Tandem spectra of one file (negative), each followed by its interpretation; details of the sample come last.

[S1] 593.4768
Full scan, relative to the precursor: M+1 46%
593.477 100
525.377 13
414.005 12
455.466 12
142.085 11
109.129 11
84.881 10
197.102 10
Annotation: Best ion formula, uncertain: C36H65O6-. This scan alone may not settle the call. Elutes at 2.7 min. Collision energy 35.

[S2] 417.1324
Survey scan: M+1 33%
417.132 100 C25H21O6- (precursor)
402.109 24
387.086 15 C23H15O6- (loss of C2H6)
360.062 13
385.105 5 C24H17O5- (loss of CH4O)
253.956 2
77.903 2
80.977 2
253.162 2
359.054 2 C21H11O6- (loss of C4H10)
299.999 2
66.098 2
Annotation: Best ion formula, uncertain: C25H21O6-. Estimated probability 0.54. Elutes at 2.8 min. Collision energy 35.
Structure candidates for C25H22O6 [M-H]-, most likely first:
CC1(C)C=Cc2c(cc3oc4c(c(=O)c3c2O)CC2c3c-4ccc(O)c3OC2(C)C)O1 (in silico) (0.10)
other (0.90)

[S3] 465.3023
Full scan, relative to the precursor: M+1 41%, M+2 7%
465.302 100 C27H45O4S- (precursor)
96.959 22 HO4S-
260.871 5
421.403 3
276.320 2
333.072 2
211.077 2
365.221 2
300.158 2
396.848 2
68.920 2
341.686 2
Annotation: [M-H]- of C27H46O4S; a weak lead is cholesterol sulfate, CC(C)CCCC(C)C1CCC2C3CC=C4CC(OS(=O)(=O)O)CCC4(C)C3CCC12C or something close to it. Estimated probability 0.52. Elutes at 2.8 min. Collision energy 35.
Structure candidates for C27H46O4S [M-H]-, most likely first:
cholesterol sulfate, CC(C)CCCC(C)C1CCC2C3CC=C4CC(OS(=O)(=O)O)CCC4(C)C3CCC12C (0.47)
other (0.53)

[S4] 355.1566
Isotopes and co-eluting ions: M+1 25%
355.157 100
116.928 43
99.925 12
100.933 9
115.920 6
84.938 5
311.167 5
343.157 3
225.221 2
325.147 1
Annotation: Reads as iron adduct ion (FeC17H31O4-). Estimated probability 0.54. Elutes at 2.8 min. Collision energy 35.

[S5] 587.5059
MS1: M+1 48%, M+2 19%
255.232 100 C16H31O2-
Annotation: Best ion formula, uncertain: C38H67O4-. This scan alone may not settle the call. Estimated probability 0.69. Elutes at 2.8 min. Collision energy 35.
Structure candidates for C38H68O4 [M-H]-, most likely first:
9-hexadecanoyloxydocosa-10,13,16-trienoic acid, CCCCCC=CCC=CCC=CC(CCCCCCCC(=O)O)OC(=O)CCCCCCCCCCCCCCC (0.18)
other (0.82)

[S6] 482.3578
436.353 100 C25H46N3O3- (loss of CH2O2)
198.124 85 C9H16N3O2-
401.951 13
291.906 13
308.294 13 C20H38NO- (loss of C6H10N2O4)
113.846 13
406.274 12
351.334 12 C22H43N2O- (loss of C4H5NO4)
183.116 12 C14H15-
116.123 12
158.002 11
Annotation: Best ion formula, uncertain: C26H48N3O5-. Class: Carboxylic acids and derivatives. This scan alone may not settle the call. Estimated probability 0.78. The spectrum may be mixed. Elutes at 2.8 min. Collision energy 35.

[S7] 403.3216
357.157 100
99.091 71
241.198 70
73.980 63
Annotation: Best ion formula, uncertain: C26H43O3-. This ion alone may not settle the call. Much of the strong signal is not assigned to this ion. The spectrum may be mixed. Elutes at 2.8 min. Collision energy 35.

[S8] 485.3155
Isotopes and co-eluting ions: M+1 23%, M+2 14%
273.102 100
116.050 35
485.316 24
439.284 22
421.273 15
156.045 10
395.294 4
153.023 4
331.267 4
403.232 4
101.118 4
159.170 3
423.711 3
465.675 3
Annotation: Candidate ion formulas, none certain: C32H41N2O2-, score 0.37. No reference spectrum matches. Elutes at 2.8 min. Collision energy 35.

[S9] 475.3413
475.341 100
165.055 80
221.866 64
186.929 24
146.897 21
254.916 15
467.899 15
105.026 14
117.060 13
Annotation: Best ion formula, uncertain: C29H47O5-. This scan alone may not settle the call. The spectrum may be mixed. Elutes at 2.8 min. Collision energy 35.

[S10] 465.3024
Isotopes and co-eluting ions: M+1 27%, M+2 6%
465.303 100 C27H45O4S- (precursor)
96.959 25 HO4S-
260.872 5
328.859 3
333.072 1
192.928 1
142.979 1
332.926 1
237.190 1
158.818 1
92.941 1
Annotation: [M-H]- of C27H46O4S; a weak lead is cholesterol sulfate, CC(C)CCCC(C)C1CCC2C3CC=C4CC(OS(=O)(=O)O)CCC4(C)C3CCC12C or something close to it. Estimated probability 0.62. Elutes at 2.9 min. Collision energy 35.
Structure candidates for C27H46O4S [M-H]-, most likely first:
cholesterol sulfate, CC(C)CCCC(C)C1CCC2C3CC=C4CC(OS(=O)(=O)O)CCC4(C)C3CCC12C (0.28)
CC(CCC(C)(C)C)C1CCC2C3CC=C4CC(OS(=O)(=O)O)CCC4(C)C3CCC12C (0.03)
other (0.69)

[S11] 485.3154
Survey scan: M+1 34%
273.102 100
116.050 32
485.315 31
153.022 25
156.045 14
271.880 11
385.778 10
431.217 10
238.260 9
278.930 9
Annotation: Candidate ion formulas, none certain: C32H41N2O2-, score 0.23. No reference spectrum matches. Elutes at 2.9 min. Collision energy 35.

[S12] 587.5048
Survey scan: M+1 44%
255.232 100 C16H31O2-
541.356 5
296.982 3
492.209 3
Annotation: Best ion formula, uncertain: C38H67O4-. Estimated probability 0.55. Elutes at 2.9 min. Collision energy 35.

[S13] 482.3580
436.352 100 C25H46N3O3- (loss of CH2O2)
198.124 77 C9H16N3O2-
409.167 16
167.790 14
101.088 13
75.024 12
Annotation: Best ion formula, uncertain: C26H48N3O5-. This scan alone may not settle the call. Estimated probability 0.78. The spectrum may be mixed. Elutes at 2.9 min. Collision energy 35.

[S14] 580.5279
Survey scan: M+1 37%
580.530 100 C36H70NO4- (precursor)
281.247 93 C18H33O2-
534.408 22
298.273 15 C18H36NO2-
130.936 10
530.477 10
111.941 9
176.977 8
Annotation: Best ion formula, uncertain: C36H70NO4-. This scan alone may not settle the call. Estimated probability 0.80. Elutes at 2.9 min. Collision energy 35.

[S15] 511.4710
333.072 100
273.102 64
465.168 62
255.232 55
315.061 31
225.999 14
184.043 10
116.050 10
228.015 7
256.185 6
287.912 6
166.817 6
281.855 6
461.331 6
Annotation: The ion is C32H63O4-. This scan alone may not settle the call. Much of the strong signal is not assigned to this ion. The spectrum may be mixed. Elutes at 2.9 min. Collision energy 35.

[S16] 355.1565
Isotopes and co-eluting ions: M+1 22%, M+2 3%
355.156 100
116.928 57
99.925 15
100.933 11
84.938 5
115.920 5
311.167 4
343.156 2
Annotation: Reads as iron adduct ion (FeC17H31O4-). Estimated probability 0.54. Elutes at 2.9 min. Collision energy 35.

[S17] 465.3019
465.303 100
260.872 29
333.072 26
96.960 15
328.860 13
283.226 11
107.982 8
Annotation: Best ion formula, uncertain: C27H45O4S-. The spectrum may be mixed. Elutes at 2.9 min. Collision energy 35.

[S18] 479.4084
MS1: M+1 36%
479.409 100 C30H55O4- (precursor)
417.408 39 C29H53O- (loss of CH2O3)
461.398 21 C30H53O3- (loss of H2O)
411.205 6
435.418 5 C29H55O2- (loss of CO2)
332.013 4
188.193 4
192.999 4
432.042 3
167.053 3
98.125 3
283.800 3
295.722 3
137.997 3
Annotation: Best ion formula, uncertain: C30H55O4-. This scan alone may not settle the call. Estimated probability 0.81. Elutes at 2.9 min. Collision energy 35.

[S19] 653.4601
281.247 100 C18H33O2-
171.102 97 C9H15O3-
482.699 94
125.096 92 C8H13O-
292.735 81
468.326 77
622.627 74
86.094 71
Annotation: The ion is C37H65O9-. This scan alone may not settle the call. Estimated probability 0.98. Elutes at 2.9 min. Collision energy 35.

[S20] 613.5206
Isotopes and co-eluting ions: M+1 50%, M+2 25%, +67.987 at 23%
281.247 100 C18H33O2-
526.271 4
567.447 3
Annotation: Best ion formula, uncertain: C40H69O4-. Estimated probability 0.65. Elutes at 2.9 min. Collision energy 35.

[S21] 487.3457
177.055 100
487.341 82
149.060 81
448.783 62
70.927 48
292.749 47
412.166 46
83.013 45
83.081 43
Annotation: The ion is C30H47O5-. This scan alone may not settle the call. Elutes at 2.9 min. Collision energy 35.

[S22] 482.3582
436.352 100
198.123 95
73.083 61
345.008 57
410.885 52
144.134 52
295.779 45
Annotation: Best ion formula, uncertain: C26H48N3O5-. This scan alone may not settle the call. Much of the strong signal is not assigned to this ion. The spectrum may be mixed. Elutes at 2.9 min. Collision energy 35.

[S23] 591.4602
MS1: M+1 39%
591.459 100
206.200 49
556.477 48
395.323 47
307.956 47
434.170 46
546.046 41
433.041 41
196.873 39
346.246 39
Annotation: Best ion formula, uncertain: C36H63O6-. This scan alone may not settle the call. Much of the strong signal is not assigned to this ion. Elutes at 2.9 min. Collision energy 35.

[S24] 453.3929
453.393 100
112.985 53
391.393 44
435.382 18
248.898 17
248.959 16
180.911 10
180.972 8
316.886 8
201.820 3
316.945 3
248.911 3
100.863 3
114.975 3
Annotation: Ion C28H53O4-, likely [M-H]- of C28H54O4; structure open. The spectrum may be mixed. Elutes at 3.0 min. Collision energy 35.

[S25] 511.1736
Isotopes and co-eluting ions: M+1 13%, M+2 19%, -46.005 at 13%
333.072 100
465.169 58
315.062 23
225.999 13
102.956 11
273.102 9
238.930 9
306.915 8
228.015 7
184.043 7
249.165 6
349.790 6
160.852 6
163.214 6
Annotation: Neutral losses: CH2O2 to 465.169. Candidate ion formulas, none certain: C27H31N2O4S2-, score 0.08. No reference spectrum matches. Elutes at 3.0 min. Collision energy 35.

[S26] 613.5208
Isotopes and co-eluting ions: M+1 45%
281.247 100 C18H33O2-
537.437 7
567.447 6
154.997 5
124.028 4
Annotation: Best ion formula, uncertain: C40H69O4-. Estimated probability 0.66. Elutes at 3.0 min. Collision energy 35.

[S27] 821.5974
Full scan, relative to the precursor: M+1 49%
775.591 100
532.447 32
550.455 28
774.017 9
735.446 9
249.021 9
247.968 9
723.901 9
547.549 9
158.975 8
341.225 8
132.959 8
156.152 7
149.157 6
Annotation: Neutral losses: CH2O2 to 775.591. No formula scored well. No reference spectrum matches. Elutes at 3.0 min. Collision energy 35.

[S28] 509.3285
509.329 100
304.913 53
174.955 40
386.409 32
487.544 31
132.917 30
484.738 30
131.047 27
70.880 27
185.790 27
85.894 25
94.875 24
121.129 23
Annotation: Best ion formula, uncertain: C29H49O5S-. This scan alone may not settle the call. Much of the strong signal is not assigned to this ion. The spectrum may be mixed. Elutes at 3.0 min. Collision energy 35.

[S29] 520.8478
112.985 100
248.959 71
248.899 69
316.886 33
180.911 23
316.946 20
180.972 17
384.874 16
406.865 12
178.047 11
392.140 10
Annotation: Likely inorganic or metal-containing ion. Estimated probability 0.80. The spectrum may be mixed. Elutes at 3.0 min. Collision energy 35.

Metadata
Source: Homo sapiens
MS platform: Obitrap ID-X Tribrid
Study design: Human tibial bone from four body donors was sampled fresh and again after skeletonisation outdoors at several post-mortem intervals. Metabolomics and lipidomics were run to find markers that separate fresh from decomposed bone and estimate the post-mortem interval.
Clinical group: deceased body donor
Time: 834 days post-mortem
Method: HILIC, negative ESI, metabolomics
Decomposition stage: Skeletonised
Material: tibial bone
Project: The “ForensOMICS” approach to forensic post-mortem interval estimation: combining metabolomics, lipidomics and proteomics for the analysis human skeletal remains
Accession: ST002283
